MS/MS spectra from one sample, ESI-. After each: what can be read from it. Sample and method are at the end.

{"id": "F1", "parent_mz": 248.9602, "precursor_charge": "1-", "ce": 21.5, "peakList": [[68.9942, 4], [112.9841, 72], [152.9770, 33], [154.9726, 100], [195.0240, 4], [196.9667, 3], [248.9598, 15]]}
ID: Likely inorganic or metal-containing ion. Observed at 1604 s.

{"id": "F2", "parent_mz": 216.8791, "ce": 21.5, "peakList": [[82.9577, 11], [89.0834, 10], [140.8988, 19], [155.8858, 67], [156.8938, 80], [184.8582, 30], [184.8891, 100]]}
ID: Likely inorganic or metal-containing ion. Observed at 1599 s.

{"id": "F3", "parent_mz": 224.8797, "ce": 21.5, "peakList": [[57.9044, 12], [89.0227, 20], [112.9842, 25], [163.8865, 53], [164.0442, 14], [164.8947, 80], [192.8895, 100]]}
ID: Likely inorganic or metal-containing ion. Observed at 1600 s.

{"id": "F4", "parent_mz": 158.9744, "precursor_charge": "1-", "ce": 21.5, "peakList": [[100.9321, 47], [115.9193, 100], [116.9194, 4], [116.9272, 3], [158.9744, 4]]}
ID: Likely inorganic or metal-containing ion. Observed at 1602 s.

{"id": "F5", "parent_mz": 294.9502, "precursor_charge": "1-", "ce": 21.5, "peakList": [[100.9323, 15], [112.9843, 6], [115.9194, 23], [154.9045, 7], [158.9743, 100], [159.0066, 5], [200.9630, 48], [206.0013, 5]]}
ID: Likely inorganic or metal-containing ion. Observed at 1600 s.

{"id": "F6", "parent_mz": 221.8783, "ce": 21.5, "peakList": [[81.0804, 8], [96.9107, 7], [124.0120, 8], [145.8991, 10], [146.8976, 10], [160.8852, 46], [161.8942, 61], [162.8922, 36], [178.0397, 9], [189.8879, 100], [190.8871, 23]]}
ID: Likely inorganic or metal-containing ion. Observed at 1602 s.

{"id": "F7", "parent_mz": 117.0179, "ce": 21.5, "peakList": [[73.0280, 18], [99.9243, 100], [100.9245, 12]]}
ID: Likely inorganic or metal-containing ion. The spectrum may be mixed. Observed at 1598 s.

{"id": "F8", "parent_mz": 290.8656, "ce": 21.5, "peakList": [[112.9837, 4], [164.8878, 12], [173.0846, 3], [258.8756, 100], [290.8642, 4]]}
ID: Likely inorganic or metal-containing ion. This scan alone may not settle the call. Observed at 1602 s.

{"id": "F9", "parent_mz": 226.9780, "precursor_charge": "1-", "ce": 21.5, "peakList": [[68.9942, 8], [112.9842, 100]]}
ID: Likely inorganic or metal-containing ion. This scan alone may not settle the call. Observed at 1604 s.

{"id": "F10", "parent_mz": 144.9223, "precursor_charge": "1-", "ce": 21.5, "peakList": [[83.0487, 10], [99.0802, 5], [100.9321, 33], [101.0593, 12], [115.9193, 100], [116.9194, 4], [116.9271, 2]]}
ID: Likely inorganic or metal-containing ion. Observed at 1599 s.

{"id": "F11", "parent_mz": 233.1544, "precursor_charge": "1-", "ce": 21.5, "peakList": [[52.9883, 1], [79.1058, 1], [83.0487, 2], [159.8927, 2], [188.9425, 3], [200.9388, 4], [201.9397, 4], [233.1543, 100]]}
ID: Likely inorganic or metal-containing ion. Observed at 1602 s.

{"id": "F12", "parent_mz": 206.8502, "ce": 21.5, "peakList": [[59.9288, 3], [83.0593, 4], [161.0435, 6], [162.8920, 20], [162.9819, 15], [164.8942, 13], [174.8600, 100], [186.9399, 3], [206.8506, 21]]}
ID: Likely inorganic or metal-containing ion. The spectrum may be mixed. Observed at 1601 s.

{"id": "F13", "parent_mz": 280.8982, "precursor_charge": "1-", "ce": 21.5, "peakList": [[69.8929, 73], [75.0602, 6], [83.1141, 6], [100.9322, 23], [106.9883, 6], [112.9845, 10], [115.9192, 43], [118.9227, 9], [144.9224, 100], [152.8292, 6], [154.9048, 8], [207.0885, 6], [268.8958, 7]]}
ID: Likely inorganic or metal-containing ion. Observed at 1603 s.

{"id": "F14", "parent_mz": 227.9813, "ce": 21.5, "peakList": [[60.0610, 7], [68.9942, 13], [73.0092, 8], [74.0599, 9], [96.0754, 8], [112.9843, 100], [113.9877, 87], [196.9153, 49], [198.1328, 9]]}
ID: Likely inorganic or metal-containing ion. Observed at 1601 s.

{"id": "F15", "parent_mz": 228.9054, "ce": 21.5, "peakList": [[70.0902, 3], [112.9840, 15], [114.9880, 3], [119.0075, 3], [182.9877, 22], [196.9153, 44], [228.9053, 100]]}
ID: Likely inorganic or metal-containing ion. Observed at 1599 s.

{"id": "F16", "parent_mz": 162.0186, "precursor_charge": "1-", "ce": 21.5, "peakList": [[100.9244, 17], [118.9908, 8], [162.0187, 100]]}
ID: Likely inorganic or metal-containing ion. This scan alone may not settle the call. Observed at 1599 s.

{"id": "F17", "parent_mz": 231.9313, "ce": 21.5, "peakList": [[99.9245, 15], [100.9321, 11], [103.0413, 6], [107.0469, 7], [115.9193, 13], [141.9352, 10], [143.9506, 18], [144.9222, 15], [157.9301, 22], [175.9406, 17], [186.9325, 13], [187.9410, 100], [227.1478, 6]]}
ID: Likely inorganic or metal-containing ion. Observed at 1603 s.

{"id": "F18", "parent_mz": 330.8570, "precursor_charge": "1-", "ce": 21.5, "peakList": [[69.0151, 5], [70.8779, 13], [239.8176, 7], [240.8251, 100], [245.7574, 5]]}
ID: Likely inorganic or metal-containing ion. Observed at 1604 s.

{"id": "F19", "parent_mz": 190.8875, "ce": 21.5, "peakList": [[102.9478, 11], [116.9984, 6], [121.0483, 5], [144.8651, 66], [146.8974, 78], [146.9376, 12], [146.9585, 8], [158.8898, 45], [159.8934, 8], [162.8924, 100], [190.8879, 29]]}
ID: Likely inorganic or metal-containing ion. The spectrum may be mixed. Observed at 1602 s.

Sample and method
Source: Solanum lycopersicum
Instrument: Thermo Q Exactive Plus Orbitrap
Preparation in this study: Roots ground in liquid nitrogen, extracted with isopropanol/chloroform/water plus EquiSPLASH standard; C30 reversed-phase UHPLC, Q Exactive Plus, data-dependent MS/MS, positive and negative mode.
Sample: strain: Moneymaker; material: roots; extract: isopropanol/chloroform/methanol lipid extraction; method: C30 reversed phase, negative mode; treatment: control (no waterlogging)
Study: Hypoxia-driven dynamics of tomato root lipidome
